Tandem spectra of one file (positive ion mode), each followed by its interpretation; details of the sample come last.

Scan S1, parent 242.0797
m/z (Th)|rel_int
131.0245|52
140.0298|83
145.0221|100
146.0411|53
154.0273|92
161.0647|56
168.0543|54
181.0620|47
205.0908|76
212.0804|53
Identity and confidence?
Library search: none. Formula: undetermined. Observed at 158 s.

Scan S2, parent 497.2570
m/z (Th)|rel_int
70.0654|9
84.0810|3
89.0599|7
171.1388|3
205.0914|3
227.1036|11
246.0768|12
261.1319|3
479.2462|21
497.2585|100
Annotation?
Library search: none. Ranked ion formulas (unconfirmed): C21H38N4NaO8+ 0.16. Losses from the precursor: H2O to 479.2462. Small ions: 89.0599 C4H9O2+, 84.0810 C5H10N+, 70.0654 C4H8N+. Commonly read as 89.0599 (polyethylene glycol unit), 70.0654 (proline immonium), though other structures fit. Observed at 154 s.

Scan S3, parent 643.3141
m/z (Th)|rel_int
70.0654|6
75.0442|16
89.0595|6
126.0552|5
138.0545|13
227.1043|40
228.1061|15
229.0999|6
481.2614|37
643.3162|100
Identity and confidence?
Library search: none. Formula: undetermined. Losses from the precursor: C6H10O5 to 481.2614. Small ions: 126.0552 C6H8NO2+, 89.0595 C4H9O2+, 75.0442 C3H7O2+, 70.0654 C4H8N+. Observed at 154 s.

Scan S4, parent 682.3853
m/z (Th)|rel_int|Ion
79.0545|4|C6H7+
81.0336|5|C5H5O+
83.0492|4|C5H7O+
87.0440|11|C4H7O2+
89.0597|100|C4H9O2+
126.0550|5|
133.0859|62|
138.0549|14|
177.1121|19|C8H17O4+
503.3058|8|C22H47O12+
Identity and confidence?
Ion C28H60NO17+, likely [M+NH4]+ of C28H56O17; structure open. Class: Organooxygen compounds. This scan alone may not settle the call. (p = 0.87). Observed at 161 s.
Candidates for C28H56O17 [M+NH4]+, with the chance of each: OCCOCCOCCOCCOCCOCCOCCOCCOCCOCCOCCOC1OC(CO)C(O)C(O)C1O (in silico) 13% | other 87%

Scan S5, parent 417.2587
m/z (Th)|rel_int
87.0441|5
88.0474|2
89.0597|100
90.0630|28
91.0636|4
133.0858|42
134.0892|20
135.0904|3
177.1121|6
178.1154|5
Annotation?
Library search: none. Ranked ion formulas (unconfirmed): C20H37N2O7+ 0.24. Small ions: 89.0597 C4H9O2+, 87.0441 C4H7O2+. Commonly read as 89.0597 (polyethylene glycol unit), though other structures fit. Observed at 156 s.

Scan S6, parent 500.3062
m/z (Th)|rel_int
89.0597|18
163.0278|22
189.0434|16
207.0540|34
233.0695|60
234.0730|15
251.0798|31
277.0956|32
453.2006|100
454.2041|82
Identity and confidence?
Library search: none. Formula: undetermined. Small ions: 89.0597 C4H9O2+. Commonly read as 89.0597 (polyethylene glycol unit), though other structures fit. Observed at 153 s.

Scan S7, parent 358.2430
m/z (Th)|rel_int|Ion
59.0495|80|C3H7O+
87.0440|3|
89.0597|81|C4H9O2+
103.0753|100|C5H11O2+ (piece *CCOCCOC)
104.0787|2|
133.0858|49|
147.1015|35|C7H15O3+ (piece *CCOCCOCCOC)
177.1120|11|C8H17O4+
221.1387|2|
341.2170|20|C15H33O8+
What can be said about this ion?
Likely COCCOCCOCCOCCOCCOCCOCCO (C15H32O8, [M+NH4]+). Class: Organooxygen compounds. (p = 0.75). Observed at 157 s.
Candidates for C15H32O8 [M+NH4]+, with the chance of each: COCCOCCOCCOCCOCCOCCOCCO 75% | other 25%

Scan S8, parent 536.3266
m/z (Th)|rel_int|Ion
73.0287|5|C3H5O2+
87.0441|100|C4H7O2+
89.0597|39|C4H9O2+
95.0490|5|C6H7O+
113.0597|17|C6H9O2+
117.0909|4|
131.0703|13|C6H11O3+
133.0859|22|
175.0962|7|C8H15O4+
177.1122|6|C8H17O4+
Best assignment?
Ion C22H50NO13+, likely [M+NH4]+ of C22H46O13; structure open. Class: Organooxygen compounds. (p = 0.84). Observed at 162 s.

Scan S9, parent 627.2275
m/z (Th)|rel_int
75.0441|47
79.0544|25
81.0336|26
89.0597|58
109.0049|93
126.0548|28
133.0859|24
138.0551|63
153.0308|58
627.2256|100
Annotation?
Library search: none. Formula: undetermined. Small ions: 138.0551 C7H8NO2+, 126.0548 C6H8NO2+, 89.0597 C4H9O2+, 81.0336 C5H5O+, 79.0544 C6H7+, 75.0441 C3H7O2+. Commonly read as 89.0597 (polyethylene glycol unit), though other structures fit. Observed at 159 s.

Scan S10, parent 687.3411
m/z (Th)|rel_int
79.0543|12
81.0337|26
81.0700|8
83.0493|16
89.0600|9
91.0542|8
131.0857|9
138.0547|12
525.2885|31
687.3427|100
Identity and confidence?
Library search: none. Formula: undetermined. Losses from the precursor: C6H10O5 to 525.2885. Small ions: 138.0547 C7H8NO2+, 131.0857 C10H11+, 91.0542 C7H7+, 89.0600 C4H9O2+, 83.0493 C5H7O+, 81.0700 C6H9+, 81.0337 C5H5O+, 79.0543 C6H7+. Commonly read as 91.0542 (benzyl or tropylium), 89.0600 (polyethylene glycol unit), though other structures fit. Observed at 161 s.

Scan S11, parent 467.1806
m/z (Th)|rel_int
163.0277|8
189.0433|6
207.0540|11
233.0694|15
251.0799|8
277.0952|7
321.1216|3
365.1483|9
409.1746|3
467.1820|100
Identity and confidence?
Ion formula probably C25H27N2O7+. This ion alone may not settle the call. Observed at 157 s.

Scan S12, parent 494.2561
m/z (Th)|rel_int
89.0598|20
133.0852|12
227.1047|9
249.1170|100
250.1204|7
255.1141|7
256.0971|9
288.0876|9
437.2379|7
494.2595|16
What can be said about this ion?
Ion formula probably C20H41NNaO11+. This ion alone may not settle the call. Observed at 162 s.

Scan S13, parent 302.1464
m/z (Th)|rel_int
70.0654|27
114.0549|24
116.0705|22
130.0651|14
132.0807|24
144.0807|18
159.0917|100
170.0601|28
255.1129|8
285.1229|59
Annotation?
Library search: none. Formula: undetermined. Small ions: 159.0917 C10H11N2+, 144.0807 C10H10N+, 132.0807 C9H10N+, 130.0651 C9H8N+, 116.0705 C5H10NO2+, 114.0549 C5H8NO2+, 70.0654 C4H8N+. Commonly read as 159.0917 (tryptophan immonium), 70.0654 (proline immonium), though other structures fit. Observed at 154 s.

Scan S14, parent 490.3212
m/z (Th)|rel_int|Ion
87.0441|58|C4H7O2+
89.0597|100|C4H9O2+
102.0549|23|
103.0753|8|C5H11O2+
129.0546|8|C6H9O3+
131.0703|27|C6H11O3+
133.0859|66|
175.0966|15|C8H15O4+
177.1122|20|C8H17O4+
327.2012|11|C14H31O8+
Best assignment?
Ion formula probably C21H48NO11+. (p = 0.50). Observed at 160 s.

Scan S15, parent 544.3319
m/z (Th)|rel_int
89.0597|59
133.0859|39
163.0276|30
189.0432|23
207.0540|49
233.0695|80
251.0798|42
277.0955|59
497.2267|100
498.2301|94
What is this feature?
Ion formula probably C24H50NO12+. This scan alone may not settle the call. Observed at 162 s.

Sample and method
Source: Homo sapiens
Acquired on: Q Exactive
Study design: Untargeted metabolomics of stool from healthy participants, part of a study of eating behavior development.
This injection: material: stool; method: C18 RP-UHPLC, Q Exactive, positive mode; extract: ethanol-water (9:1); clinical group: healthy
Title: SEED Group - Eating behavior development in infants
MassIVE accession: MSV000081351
